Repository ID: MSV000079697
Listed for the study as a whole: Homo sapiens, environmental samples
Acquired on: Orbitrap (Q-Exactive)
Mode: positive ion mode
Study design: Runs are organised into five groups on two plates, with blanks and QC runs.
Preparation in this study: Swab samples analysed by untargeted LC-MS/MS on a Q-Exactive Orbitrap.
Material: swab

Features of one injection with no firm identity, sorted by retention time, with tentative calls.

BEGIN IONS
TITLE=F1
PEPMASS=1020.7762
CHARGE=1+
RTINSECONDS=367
447.346 4 C28H47O4+
233.175 4 C12H25O4+
231.195 11 C13H27O3+
175.133 8 C9H19O3+
174.157 11
173.154 100 C10H21O2+
159.138 4
118.094 3
117.091 39 C6H13O2+
116.115 4
115.112 64 C7H15O+
115.076 5 C6H11O2+
101.096 11 C6H13O+
99.081 3
97.102 4
END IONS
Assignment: Best ion formula, uncertain: C52H110NO17+.
Structure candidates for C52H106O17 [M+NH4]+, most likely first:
48% CCCCOCC(C)OCC(C)OCC(C)OCC(C)OCC(C)OCC(C)OCC(C)OCC(C)OCC(C)OCC(C)OCC(C)OCC(C)OCC(C)OCC(C)OCC(C)OCC(C)O
52% not listed

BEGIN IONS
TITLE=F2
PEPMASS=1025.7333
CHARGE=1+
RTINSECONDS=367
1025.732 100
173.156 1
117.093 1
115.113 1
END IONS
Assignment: Best ion formula, uncertain: C52H106NaO17+. Another ion of the same compound would help confirm this.

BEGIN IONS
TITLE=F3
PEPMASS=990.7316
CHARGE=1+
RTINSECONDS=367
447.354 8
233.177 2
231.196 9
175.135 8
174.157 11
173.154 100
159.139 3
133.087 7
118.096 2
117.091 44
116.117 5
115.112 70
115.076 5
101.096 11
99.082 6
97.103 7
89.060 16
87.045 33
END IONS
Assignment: Low-mass fragments fit 173.154 C10H21O2+, 117.091 C6H13O2+, 115.112 C7H15O+, 101.096 C6H13O+, 89.060 C4H9O2+, 87.045 C4H7O2+. Commonly read as 89.060 (polyethylene glycol unit), though other structures fit.

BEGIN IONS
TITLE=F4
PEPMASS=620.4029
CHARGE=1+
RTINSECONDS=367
541.460 5
540.448 12
524.423 13
523.420 37 C28H59O8+
457.348 7
327.201 7 C14H31O8+
285.278 7
227.131 5
177.112 21 C8H17O4+
133.086 63 C6H13O3+
117.091 9 C6H13O2+
111.118 5
97.102 8 C7H13+
89.060 100 C4H9O2+
87.045 8 C4H7O2+
85.102 13 C6H13+
85.077 5
83.086 7 C6H11+
END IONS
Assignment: Likely CCCCCCCCCCCCCCOCCOCCOCCOCCOCCOCCOCCOS(=O)(=O)O or a close isomer (C28H58O11S, [M+NH4]+).
Structure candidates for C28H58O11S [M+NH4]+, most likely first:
71% CCCCCCCCCCCCCCOCCOCCOCCOCCOCCOCCOCCOS(=O)(=O)O
29% not listed

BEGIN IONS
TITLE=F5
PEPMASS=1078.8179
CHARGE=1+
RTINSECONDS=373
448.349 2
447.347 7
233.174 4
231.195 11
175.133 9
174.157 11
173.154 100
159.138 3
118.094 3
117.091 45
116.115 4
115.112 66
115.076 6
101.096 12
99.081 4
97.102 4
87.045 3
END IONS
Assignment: Low-mass fragments fit 173.154 C10H21O2+, 117.091 C6H13O2+, 115.112 C7H15O+, 115.076 C6H11O2+, 101.096 C6H13O+.

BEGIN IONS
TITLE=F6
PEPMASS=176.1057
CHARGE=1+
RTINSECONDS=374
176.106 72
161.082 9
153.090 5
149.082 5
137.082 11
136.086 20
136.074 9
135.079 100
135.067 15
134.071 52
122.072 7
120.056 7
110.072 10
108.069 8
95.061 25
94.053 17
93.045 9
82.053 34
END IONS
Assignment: Low-mass fragments fit 161.082 C8H9N4+, 149.082 C7H9N4+, 137.082 C6H9N4+, 135.067 C6H7N4+, 134.071 C7H8N3+, 122.072 C6H8N3+, 120.056 C6H6N3+, 110.072 C5H8N3+.

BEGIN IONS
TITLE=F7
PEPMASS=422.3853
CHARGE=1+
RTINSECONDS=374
406.360 9
405.358 19 C23H49O5+
337.188 6
237.056 5
196.129 4
195.123 37 C8H19O5+
180.990 30
177.112 10
162.981 6
152.997 5
151.097 8 C6H15O4+
133.086 45
107.071 7 C4H11O3+
97.102 5
90.064 5
89.060 100
87.045 8 C4H7O2+
85.102 19 C6H13+
END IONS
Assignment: Tentatively 2-[2-[2-(2-pentadecoxyethoxy)ethoxy]ethoxy]ethanol, CCCCCCCCCCCCCCCOCCOCCOCCOCCO or a related isomer (C23H48O5, [M+NH4]+).
Structure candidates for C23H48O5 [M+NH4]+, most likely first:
52% 2-[2-[2-(2-pentadecoxyethoxy)ethoxy]ethoxy]ethanol, CCCCCCCCCCCCCCCOCCOCCOCCOCCO
48% not listed

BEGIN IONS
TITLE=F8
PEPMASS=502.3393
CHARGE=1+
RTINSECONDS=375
407.363 2
406.361 30
405.357 92 C23H49O5+
299.294 4 C19H39O2+
196.126 5
195.123 52 C8H19O5+
177.112 12 C8H17O4+
151.096 6 C6H15O4+
134.090 3
133.086 49 C6H13O3+
111.117 3
107.071 7 C4H11O3+
97.102 4 C7H13+
90.064 6
89.060 100 C4H9O2+
87.045 2
85.102 15 C6H13+
83.086 3
END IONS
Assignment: Tentatively CCCCCCCCCCCCCCCOCCOCCOCCOCCOS(=O)(=O)O or a related isomer (C23H48O8S, [M+NH4]+). Likely class: Organic sulfuric acids and derivatives.
Structure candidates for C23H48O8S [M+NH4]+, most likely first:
65% CCCCCCCCCCCCCCCOCCOCCOCCOCCOS(=O)(=O)O
35% not listed

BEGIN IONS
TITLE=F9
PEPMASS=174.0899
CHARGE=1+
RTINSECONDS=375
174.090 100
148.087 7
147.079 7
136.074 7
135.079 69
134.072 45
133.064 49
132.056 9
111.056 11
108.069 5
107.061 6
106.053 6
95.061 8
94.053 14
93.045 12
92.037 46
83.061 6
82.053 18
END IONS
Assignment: Low-mass fragments fit 134.072 C7H8N3+, 132.056 C7H6N3+, 107.061 C6H7N2+, 95.061 C5H7N2+, 83.061 C4H7N2+.

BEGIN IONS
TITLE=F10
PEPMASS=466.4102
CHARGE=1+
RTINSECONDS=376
450.384 8
449.383 21 C25H53O6+
447.354 3
240.156 4
239.149 26 C10H23O6+
195.125 5
180.992 3
177.112 11
151.097 6 C6H15O4+
134.091 5
133.086 55
111.118 3
97.103 5
90.064 4
89.060 100
87.045 8 C4H7O2+
85.102 15 C6H13+
83.087 4
END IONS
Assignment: Tentatively CCCCCCCCCCCCCCCOCCOCCOCCOCCOCCO or a related isomer (C25H52O6, [M+NH4]+).
Structure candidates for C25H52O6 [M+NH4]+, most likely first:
54% CCCCCCCCCCCCCCCOCCOCCOCCOCCOCCO
46% not listed

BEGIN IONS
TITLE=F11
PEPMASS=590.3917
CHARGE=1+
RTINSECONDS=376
510.435 5
494.413 16
493.410 46 C27H57O7+
343.327 3
299.295 7 C19H39O2+
284.178 4
283.175 18 C12H27O7+
221.138 3
177.112 19 C8H17O4+
134.091 4
133.086 57 C6H13O3+
117.091 6 C6H13O2+
97.102 6 C7H13+
90.064 4
89.060 100 C4H9O2+
87.044 4 C4H7O2+
85.102 16 C6H13+
83.086 3
END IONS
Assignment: Best ion formula, uncertain: C27H60NO10S+.
Structure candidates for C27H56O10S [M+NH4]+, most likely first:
49% CCCCCCCCCCCCCCCOCCOCCOCCOCCOCCOCCOS(=O)(=O)O
51% not listed

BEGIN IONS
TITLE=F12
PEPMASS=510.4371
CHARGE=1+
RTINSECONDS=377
494.412 5
493.410 14 C27H57O7+
299.293 5
284.183 3
283.175 14 C12H27O7+
239.153 2
177.112 15
134.089 4
133.086 49
131.072 3
117.091 6 C6H13O2+
111.118 2
99.118 2
97.102 5 C7H13+
90.063 3
89.060 100
87.045 6 C4H7O2+
85.102 16 C6H13+
END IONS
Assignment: Tentatively CCCCCCCCCCCCCCCOCCOCCOCCOCCOCCOCCO or a related isomer (C27H56O7, [M+NH4]+).
Structure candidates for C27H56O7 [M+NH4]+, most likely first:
51% CCCCCCCCCCCCCCCOCCOCCOCCOCCOCCOCCO
49% not listed

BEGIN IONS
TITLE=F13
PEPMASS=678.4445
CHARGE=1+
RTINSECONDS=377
599.491 6
598.489 15
582.467 10
581.462 26 C31H65O9+
515.392 9
471.365 7
371.227 8
299.294 7 C19H39O2+
221.138 5 C10H21O5+
177.112 22 C8H17O4+
133.086 60 C6H13O3+
117.091 10 C6H13O2+
97.102 6 C7H13+
90.064 4
89.060 100 C4H9O2+
87.045 8 C4H7O2+
85.102 16 C6H13+
83.086 6 C6H11+
END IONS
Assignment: C31H68NO12S+; most likely C31H64O12S as [M+NH4]+. No structure assigned.
Structure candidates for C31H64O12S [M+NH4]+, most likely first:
17% CCCCCCCCCCCCCCCOCCOCCOCCOCCOCCOCCOCCOCCOS(=O)(=O)O (in silico)
83% not listed

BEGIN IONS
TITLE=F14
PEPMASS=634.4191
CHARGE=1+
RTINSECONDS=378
555.468 6
554.462 12
538.440 14
537.436 37 C29H61O8+
471.364 5
343.321 5 C21H43O3+
327.201 11 C14H31O8+
299.295 6 C19H39O2+
221.138 4
177.112 20 C8H17O4+
134.089 4
133.086 59 C6H13O3+
117.091 9 C6H13O2+
97.102 6 C7H13+
89.060 100 C4H9O2+
87.045 7 C4H7O2+
85.102 17 C6H13+
83.086 4 C6H11+
END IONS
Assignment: C29H64NO11S+; most likely C29H60O11S as [M+NH4]+. No structure assigned.
Structure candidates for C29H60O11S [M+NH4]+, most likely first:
15% CCCCCCCCCCCCCCCOCCOCCOCCOCCOCCOCCOCCOS(=O)(=O)O (in silico)
85% not listed

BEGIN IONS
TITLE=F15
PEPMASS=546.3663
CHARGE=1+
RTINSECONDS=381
450.387 12
449.382 30
447.356 8
239.148 15 C10H23O6+
233.175 24 C12H25O4+
231.196 18 C13H27O3+
177.115 11 C11H15NO+•
175.133 34 C9H19O3+
173.154 100 C10H21O2+
133.086 40 C6H13O3+
117.091 85 C6H13O2+
115.112 64 C7H15O+
115.076 12 C6H11O2+
101.097 15 C6H13O+
97.103 7
89.060 69 C4H9O2+
87.045 10 C4H7O2+
85.102 15 C6H13+
END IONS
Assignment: C25H56NO9S+; most likely C25H52O9S as [M+NH4]+. No structure assigned. A better scan would help confirm this.
Structure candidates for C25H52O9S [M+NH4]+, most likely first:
38% CCCCCCCCCCCCCCCOCCOCCOCCOCCOCCOS(=O)(=O)O
62% not listed

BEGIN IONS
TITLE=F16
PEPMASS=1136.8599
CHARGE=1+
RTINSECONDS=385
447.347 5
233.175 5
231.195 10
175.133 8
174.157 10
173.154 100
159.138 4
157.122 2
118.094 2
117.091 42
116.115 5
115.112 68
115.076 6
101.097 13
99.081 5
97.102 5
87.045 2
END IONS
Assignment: Low-mass fragments fit 173.154 C10H21O2+, 117.091 C6H13O2+, 115.112 C7H15O+, 115.076 C6H11O2+, 101.097 C6H13O+.

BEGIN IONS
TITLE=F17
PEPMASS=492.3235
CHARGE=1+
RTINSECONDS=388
476.301 7
475.297 16 C28H44O4P+
420.237 14
419.234 41 C24H36O4P+
365.177 3
364.175 26
363.172 100 C20H28O4P+
308.113 12
307.109 55 C16H20O4P+
252.050 5
251.047 41 C12H12O4P+
END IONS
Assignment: Tentatively bis(2,4-ditert-butylphenyl) hydrogen phosphate, CC(C)(C)c1ccc(OP(=O)(O)Oc2ccc(C(C)(C)C)cc2C(C)(C)C)c(C(C)(C)C)c1 (C28H43O4P, [M+NH4]+).
Structure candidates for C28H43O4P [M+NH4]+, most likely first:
64% bis(2,4-ditert-butylphenyl) hydrogen phosphate, CC(C)(C)c1ccc(OP(=O)(O)Oc2ccc(C(C)(C)C)cc2C(C)(C)C)c(C(C)(C)C)c1
4% bis(2,6-ditert-butylphenyl) hydrogen phosphate, CC(C)(C)c1cccc(C(C)(C)C)c1OP(=O)(O)Oc1c(C(C)(C)C)cccc1C(C)(C)C
3% bis(3,5-ditert-butylphenyl) hydrogen phosphate, CC(C)(C)c1cc(OP(=O)(O)Oc2cc(C(C)(C)C)cc(C(C)(C)C)c2)cc(C(C)(C)C)c1
29% not listed

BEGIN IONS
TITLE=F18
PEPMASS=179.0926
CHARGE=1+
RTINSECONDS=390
179.093 21 precursor
162.103 6
161.082 6 C8H9N4+
139.098 9
139.061 7 C5H7N4O+
138.102 15
138.086 6
137.082 100 C6H9N4+
136.087 14 C7H10N3+
122.072 8 C6H8N3+
120.056 7 C6H6N3+
116.972 6
112.087 10 C5H10N3+
111.092 7 C6H11N2+
110.072 14 C5H8N3+
97.076 10 C5H9N2+
96.056 8 C4H6N3+
95.061 23 C5H7N2+
END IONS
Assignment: C8H11N4O+; most likely C8H10N4O as [M+H]+. No structure assigned.

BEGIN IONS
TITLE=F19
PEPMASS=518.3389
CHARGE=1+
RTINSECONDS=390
476.306 4
475.296 17 C28H44O4P+
420.384 4
420.245 11
419.234 40 C24H36O4P+
364.175 24
363.172 100 C20H28O4P+
308.117 9
307.109 70 C16H20O4P+
252.053 4
251.046 44 C12H12O4P+
173.155 3
133.087 3
117.093 7
115.113 3
89.060 12
85.102 2
85.077 3
END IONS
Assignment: Best ion formula, uncertain: C30H49NO4P+.
Structure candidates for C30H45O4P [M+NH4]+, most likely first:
18% C=COP(=O)(Oc1ccc(C(C)(C)C)cc1C(C)(C)C)Oc1ccc(C(C)(C)C)cc1C(C)(C)C (in silico)
82% not listed

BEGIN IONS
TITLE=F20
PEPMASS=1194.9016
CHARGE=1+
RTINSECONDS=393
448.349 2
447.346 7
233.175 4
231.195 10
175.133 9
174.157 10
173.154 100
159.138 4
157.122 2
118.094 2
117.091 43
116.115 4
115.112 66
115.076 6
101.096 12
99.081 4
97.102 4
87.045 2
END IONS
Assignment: Low-mass fragments fit 173.154 C10H21O2+, 117.091 C6H13O2+, 115.112 C7H15O+, 115.076 C6H11O2+, 101.096 C6H13O+.

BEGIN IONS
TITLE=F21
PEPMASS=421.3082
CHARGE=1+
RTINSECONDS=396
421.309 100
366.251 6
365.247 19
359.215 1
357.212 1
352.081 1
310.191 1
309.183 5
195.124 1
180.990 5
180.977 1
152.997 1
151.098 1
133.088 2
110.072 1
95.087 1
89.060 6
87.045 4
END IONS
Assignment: Losses from the precursor: C4H8 to 365.247. Low-mass fragments fit 89.060 C4H9O2+. Commonly read as 89.060 (polyethylene glycol unit), though other structures fit.

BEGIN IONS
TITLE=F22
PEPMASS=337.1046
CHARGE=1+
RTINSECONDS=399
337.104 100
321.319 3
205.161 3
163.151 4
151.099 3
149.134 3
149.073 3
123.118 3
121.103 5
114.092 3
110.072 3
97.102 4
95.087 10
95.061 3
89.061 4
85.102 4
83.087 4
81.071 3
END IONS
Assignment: Best ion formula, uncertain: C18H18NaO5+.

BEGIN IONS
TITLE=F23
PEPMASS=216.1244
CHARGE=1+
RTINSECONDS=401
216.124 100 precursor
177.103 25
176.107 36
176.095 54
175.098 98 C9H11N4+
174.091 28
173.082 26 C9H9N4+
161.083 20 C8H9N4+
149.082 31 C7H9N4+
148.087 25 C8H10N3+
136.088 26
135.068 36
134.071 95 C7H8N3+
122.072 27 C6H8N3+
110.072 23 C5H8N3+
107.061 21 C6H7N2+
97.076 22 C5H9N2+
81.045 18 C4H5N2+
END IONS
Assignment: Best ion formula, uncertain: C11H14N5+. The call may need more than this one scan.

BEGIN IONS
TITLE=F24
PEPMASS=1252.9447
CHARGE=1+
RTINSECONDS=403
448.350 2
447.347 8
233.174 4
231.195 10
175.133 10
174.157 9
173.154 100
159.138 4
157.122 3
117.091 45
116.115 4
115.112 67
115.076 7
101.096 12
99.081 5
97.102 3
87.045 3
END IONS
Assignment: Low-mass fragments fit 173.154 C10H21O2+, 117.091 C6H13O2+, 115.112 C7H15O+, 115.076 C6H11O2+, 101.096 C6H13O+.

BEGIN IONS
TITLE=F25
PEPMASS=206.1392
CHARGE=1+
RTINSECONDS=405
206.140 80 precursor
189.113 29 C10H13N4+
179.093 37
165.113 60 C8H13N4+
164.120 29
164.093 53 C7H10N5+
163.097 46 C8H11N4+
161.082 40 C8H9N4+
148.087 43 C8H10N3+
137.082 100 C6H9N4+
124.087 41 C6H10N3+
122.071 39 C6H8N3+
115.964 47
112.087 36 C5H10N3+
110.072 32 C5H8N3+
109.076 31 C6H9N2+
97.076 29 C5H9N2+
95.061 31 C5H7N2+
END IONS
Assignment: Best ion formula, uncertain: C10H16N5+.
